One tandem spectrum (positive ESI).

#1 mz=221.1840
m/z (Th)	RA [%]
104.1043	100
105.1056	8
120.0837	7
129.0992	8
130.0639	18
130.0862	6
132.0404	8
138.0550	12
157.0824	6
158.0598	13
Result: Unassigned. It comes off at 0.3 min.

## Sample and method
Source given for the study: animalia
Instrument: maXis
Preparation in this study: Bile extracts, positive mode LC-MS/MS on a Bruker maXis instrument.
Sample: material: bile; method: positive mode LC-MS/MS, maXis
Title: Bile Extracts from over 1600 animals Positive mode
Tags: Bile Acids, Animals, Bile Salts
Repository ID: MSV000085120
